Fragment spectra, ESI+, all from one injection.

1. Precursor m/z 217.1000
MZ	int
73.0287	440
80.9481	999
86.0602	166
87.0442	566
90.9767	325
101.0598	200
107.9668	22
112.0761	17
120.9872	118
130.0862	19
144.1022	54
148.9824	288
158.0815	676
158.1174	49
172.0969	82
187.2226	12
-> Low-mass fragments fit 87.0442 C4H7O2+, 86.0602 C4H8NO+, 73.0287 C3H5O2+. Retention 7.4 min.

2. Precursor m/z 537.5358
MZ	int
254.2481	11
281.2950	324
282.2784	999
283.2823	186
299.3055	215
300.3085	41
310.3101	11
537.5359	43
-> [M+H]+ of C34H68N2O2; a weak lead is N-[2-(hexadecanoylamino)ethyl]hexadecanamide, CCCCCCCCCCCCCCCC(=O)NCCNC(=O)CCCCCCCCCCCCCCC or something close to it. Likely class: Fatty Acyls. Estimated probability 0.68. Retention 7.4 min.
Candidates for C34H68N2O2 [M+H]+, with the chance of each: N-[2-(hexadecanoylamino)ethyl]hexadecanamide, CCCCCCCCCCCCCCCC(=O)NCCNC(=O)CCCCCCCCCCCCCCC 0.68; other 0.32
Assigned peaks: m/z 281.2950 C18H37N2+; m/z 282.2784 C18H36NO+; m/z 299.3055 C18H39N2O+; m/z 537.5359 C34H69N2O2+ (precursor)

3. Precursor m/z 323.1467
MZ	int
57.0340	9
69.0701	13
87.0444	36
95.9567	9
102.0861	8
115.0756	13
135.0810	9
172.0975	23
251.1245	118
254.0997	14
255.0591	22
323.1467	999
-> Formula candidates: C13H27N2O3S2+ (85% of fragment height). Low-mass fragments fit 172.0975 C8H14NO3+, 135.0810 C9H11O+, 87.0444 C4H7O2+, 69.0701 C5H9+, 57.0340 C3H5O+. Retention 7.4 min.

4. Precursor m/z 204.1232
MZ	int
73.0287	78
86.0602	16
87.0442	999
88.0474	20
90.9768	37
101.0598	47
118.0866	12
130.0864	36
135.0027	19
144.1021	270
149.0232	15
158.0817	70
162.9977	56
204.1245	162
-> Ion formula probably C9H18NO4+. Estimated probability 0.74. Retention 7.4 min.
Assigned peaks: m/z 73.0287 C3H5O2+; m/z 87.0442 C4H7O2+; m/z 101.0598 C5H9O2+; m/z 144.1021 C7H14NO2+; m/z 158.0817 C7H12NO3+; m/z 204.1245 C9H18NO4+ (precursor)

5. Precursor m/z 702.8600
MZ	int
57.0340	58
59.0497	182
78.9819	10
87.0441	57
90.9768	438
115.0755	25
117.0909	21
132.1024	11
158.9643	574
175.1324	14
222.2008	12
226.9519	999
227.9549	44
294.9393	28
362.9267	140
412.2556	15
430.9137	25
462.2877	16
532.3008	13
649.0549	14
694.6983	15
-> Low-mass fragments fit 87.0441 C4H7O2+, 59.0497 C3H7O+, 57.0340 C3H5O+. Retention 7.4 min.

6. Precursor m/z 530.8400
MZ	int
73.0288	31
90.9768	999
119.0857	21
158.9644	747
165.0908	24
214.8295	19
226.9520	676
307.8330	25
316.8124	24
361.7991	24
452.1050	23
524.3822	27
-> Likely salt cluster ion: C5H9O12Cl2Na7K+. Estimated probability 0.85. Retention 7.4 min.

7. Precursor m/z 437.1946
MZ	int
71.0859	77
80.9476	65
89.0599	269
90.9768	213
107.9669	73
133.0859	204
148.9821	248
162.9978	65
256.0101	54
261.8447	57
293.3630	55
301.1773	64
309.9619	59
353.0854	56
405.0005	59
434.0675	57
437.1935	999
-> Ion formula probably C24H30NaO6+. A better scan would help confirm this. Retention 7.5 min.

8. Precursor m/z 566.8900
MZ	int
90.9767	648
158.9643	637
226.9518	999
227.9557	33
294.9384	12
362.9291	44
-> Likely inorganic or metal-containing ion. Estimated probability 0.80. Retention 7.5 min.

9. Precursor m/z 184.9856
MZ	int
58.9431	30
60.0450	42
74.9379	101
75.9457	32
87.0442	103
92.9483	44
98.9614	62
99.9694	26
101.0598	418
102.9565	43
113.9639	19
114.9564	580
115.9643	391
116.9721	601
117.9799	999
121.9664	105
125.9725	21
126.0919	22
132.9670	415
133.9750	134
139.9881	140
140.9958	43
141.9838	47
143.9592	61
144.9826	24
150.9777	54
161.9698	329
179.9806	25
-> Likely inorganic or metal-containing ion. Estimated probability 0.80. Retention 7.5 min.

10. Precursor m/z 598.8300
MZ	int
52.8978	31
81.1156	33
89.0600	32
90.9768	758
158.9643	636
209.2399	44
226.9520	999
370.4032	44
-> Likely inorganic or metal-containing ion. Estimated probability 0.80. Retention 7.5 min.

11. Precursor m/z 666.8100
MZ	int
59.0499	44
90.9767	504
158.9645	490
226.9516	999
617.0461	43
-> Likely inorganic or metal-containing ion. Estimated probability 0.80. Retention 7.5 min.

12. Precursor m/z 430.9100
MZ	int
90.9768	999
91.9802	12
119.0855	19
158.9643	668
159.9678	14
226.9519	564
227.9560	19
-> Likely inorganic or metal-containing ion. Estimated probability 0.80. Retention 7.6 min.

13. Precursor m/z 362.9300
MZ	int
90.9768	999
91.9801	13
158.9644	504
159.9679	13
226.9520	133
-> Likely salt cluster ion: C2H9O10SNa6+. Estimated probability 0.97. Retention 7.6 min.

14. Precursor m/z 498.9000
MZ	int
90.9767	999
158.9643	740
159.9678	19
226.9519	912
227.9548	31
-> Likely salt cluster ion: C7H3O10F6Na6+. Estimated probability 0.96. Retention 7.6 min.

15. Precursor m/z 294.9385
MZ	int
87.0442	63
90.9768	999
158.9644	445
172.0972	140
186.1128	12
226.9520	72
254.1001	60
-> Likely inorganic or metal-containing ion. Estimated probability 0.80. Retention 7.6 min.

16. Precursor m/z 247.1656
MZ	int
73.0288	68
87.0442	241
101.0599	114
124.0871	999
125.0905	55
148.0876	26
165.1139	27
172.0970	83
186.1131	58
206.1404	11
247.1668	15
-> Possibly a dimer of the ion at 124.0871. Low-mass fragments fit 87.0442 C4H7O2+, 73.0288 C3H5O2+. Retention 7.6 min.

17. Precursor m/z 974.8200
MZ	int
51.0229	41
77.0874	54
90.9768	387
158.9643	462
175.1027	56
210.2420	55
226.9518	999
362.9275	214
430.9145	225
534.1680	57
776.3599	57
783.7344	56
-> Likely salt cluster ion: C14H10O24F6Na13+. Estimated probability 0.88. Retention 7.6 min.

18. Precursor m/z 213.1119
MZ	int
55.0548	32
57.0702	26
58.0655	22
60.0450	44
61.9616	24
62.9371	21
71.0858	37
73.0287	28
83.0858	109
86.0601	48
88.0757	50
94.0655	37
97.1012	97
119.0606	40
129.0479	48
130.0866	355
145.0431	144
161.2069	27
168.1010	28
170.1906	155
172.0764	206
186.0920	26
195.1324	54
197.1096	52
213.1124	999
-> Ion formula probably C11H17O4+. This spectrum alone may not be enough to confirm it. Retention 7.6 min.

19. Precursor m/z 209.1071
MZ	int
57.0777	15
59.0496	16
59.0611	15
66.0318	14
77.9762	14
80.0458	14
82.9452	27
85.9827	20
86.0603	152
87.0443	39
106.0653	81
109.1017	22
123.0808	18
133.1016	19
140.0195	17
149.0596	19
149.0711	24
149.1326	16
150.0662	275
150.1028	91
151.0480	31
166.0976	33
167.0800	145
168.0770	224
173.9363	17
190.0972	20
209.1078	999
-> Low-mass fragments fit 133.1016 C10H13+, 87.0443 C4H7O2+, 86.0603 C4H8NO+, 59.0611 C2H7N2+, 59.0496 C3H7O+. Retention 7.7 min.

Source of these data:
Organism or sample type: Homo sapiens
Instrument: Q Exactive
Run details: extract: ethanol-water (9:1); time: day 6; method: C18 reverse phase, positive ESI, Q Exactive; material: arm skin swab
